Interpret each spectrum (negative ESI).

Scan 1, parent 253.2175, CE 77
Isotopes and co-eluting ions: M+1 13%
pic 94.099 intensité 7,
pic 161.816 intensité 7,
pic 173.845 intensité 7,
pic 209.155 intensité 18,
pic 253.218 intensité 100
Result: Tentatively the lipid FA 16:1 (C16H30O2, [M-H]-). Elutes at 344 s.

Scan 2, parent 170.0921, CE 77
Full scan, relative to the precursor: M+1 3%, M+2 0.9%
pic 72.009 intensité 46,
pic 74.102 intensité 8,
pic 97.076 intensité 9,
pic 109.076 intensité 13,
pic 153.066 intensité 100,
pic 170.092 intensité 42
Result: Losses from the precursor: NH3 to 153.066. No formula scored well. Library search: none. Elutes at 347 s.

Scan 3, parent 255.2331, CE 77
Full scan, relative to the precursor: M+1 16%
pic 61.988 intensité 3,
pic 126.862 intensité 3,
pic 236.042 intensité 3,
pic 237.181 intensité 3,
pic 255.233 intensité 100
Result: Ion formula C16H31O2-; adduct and structure open. Elutes at 348 s.

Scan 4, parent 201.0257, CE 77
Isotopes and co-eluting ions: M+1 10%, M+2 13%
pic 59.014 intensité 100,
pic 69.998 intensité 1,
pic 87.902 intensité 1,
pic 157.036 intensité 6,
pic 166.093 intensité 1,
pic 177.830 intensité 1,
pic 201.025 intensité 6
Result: Formula candidates: C5H13O4S2-, score 0.18. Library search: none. Elutes at 348 s.

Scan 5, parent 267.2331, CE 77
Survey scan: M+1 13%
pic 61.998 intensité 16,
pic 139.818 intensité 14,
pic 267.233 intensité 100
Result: Best ion formula, uncertain: C17H31O2-. This scan alone may not settle the call. Elutes at 349 s.

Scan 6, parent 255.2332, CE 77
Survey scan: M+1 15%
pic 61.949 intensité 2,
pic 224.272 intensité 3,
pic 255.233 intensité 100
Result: Ion formula C16H31O2-; adduct and structure open. This scan alone may not settle the call. Elutes at 354 s.

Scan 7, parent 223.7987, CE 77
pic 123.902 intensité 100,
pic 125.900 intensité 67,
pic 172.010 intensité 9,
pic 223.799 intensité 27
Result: Likely inorganic or metal-containing ion. This scan alone may not settle the call. Elutes at 354 s.

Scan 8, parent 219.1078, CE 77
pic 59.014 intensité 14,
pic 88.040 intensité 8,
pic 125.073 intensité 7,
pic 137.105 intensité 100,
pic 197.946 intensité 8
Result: No formula scored well. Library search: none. Elutes at 349 s.

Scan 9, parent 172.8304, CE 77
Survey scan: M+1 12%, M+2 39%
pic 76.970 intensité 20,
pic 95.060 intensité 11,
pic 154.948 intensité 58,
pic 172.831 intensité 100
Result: Likely inorganic or metal-containing ion. This scan alone may not settle the call. Elutes at 346 s.

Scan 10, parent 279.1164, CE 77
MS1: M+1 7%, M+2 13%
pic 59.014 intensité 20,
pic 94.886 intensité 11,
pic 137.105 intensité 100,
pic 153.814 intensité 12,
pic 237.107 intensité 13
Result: Losses from the precursor: C2H2O to 237.107. No formula scored well. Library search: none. Elutes at 345 s.

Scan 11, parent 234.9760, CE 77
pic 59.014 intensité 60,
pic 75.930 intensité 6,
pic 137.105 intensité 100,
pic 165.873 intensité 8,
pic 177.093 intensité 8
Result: Likely inorganic or metal-containing ion. This scan alone may not settle the call. The spectrum may be mixed. Elutes at 342 s.

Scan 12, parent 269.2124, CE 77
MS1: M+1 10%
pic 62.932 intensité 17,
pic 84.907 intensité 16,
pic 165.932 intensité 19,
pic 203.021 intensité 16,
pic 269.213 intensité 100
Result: Ion formula C16H29O3-; adduct and structure open. This scan alone may not settle the call. Elutes at 346 s.

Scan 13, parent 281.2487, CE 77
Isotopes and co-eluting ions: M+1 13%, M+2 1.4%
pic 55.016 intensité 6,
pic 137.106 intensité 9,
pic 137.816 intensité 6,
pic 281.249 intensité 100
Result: Best ion formula, uncertain: C18H33O2-. Elutes at 345 s.

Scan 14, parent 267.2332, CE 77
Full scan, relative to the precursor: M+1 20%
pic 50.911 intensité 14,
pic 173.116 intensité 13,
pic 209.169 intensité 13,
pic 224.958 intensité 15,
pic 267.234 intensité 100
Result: Best ion formula, uncertain: C17H31O2-. Elutes at 346 s.

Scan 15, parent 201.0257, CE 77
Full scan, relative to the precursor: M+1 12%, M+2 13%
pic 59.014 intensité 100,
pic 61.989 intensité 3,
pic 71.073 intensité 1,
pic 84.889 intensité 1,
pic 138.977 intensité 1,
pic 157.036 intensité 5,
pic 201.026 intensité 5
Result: Formula candidates: C5H13O4S2-, score 0.13. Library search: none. Elutes at 345 s.

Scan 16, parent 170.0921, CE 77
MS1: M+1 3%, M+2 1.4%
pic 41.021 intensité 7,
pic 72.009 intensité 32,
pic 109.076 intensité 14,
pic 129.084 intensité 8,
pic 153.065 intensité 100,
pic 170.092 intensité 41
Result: Losses from the precursor: NH3 to 153.065. No formula scored well. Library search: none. Elutes at 354 s.

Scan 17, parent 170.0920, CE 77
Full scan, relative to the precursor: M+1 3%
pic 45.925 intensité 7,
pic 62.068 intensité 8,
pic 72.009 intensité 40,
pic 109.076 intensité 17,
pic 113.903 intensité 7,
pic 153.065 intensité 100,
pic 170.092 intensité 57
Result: Losses from the precursor: NH3 to 153.065. No formula scored well. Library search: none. Elutes at 343 s.

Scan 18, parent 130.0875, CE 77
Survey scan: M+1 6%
pic 44.998 intensité 1 "CHO2-",
pic 84.081 intensité 1 "C5H10N-",
pic 130.088 intensité 100 "precursor"
Result: Ion formula C6H12NO2-; adduct and structure open. This scan alone may not settle the call. Elutes at 343 s.

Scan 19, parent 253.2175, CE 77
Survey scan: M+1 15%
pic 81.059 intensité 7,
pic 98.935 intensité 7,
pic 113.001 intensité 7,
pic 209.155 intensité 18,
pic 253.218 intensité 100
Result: Ion C16H29O2-, likely [M-H]- of C16H30O2; structure open. Elutes at 351 s.

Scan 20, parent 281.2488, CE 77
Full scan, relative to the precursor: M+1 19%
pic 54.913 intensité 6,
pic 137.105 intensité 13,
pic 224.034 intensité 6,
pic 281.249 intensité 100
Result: Ion formula C18H33O2-; adduct and structure open. Elutes at 349 s.

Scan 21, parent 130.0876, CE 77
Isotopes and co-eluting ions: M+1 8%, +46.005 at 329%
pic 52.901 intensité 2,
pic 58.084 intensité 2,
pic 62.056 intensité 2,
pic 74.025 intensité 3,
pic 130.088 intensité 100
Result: Ion formula C6H12NO2-; adduct and structure open. Elutes at 356 s.

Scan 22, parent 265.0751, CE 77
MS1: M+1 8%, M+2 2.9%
pic 59.014 intensité 100 "C2H3O2-",
pic 77.095 intensité 14,
pic 96.961 intensité 26 "HO4S-",
pic 225.120 intensité 14,
pic 228.049 intensité 14
Result: Best ion formula, uncertain: C10H17O6S-. Elutes at 345 s.

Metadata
Species: Escherichia coli
Mass spectrometer: Thermo Orbitrap Exploris 240
Preparation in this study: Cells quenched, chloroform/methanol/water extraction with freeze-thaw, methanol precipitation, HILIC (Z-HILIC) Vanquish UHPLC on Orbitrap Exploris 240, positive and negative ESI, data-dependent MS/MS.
Time: 0 h
Treatment: untreated growth control
Material: bacterial cell pellet
Strain: clinical isolate
Dataset: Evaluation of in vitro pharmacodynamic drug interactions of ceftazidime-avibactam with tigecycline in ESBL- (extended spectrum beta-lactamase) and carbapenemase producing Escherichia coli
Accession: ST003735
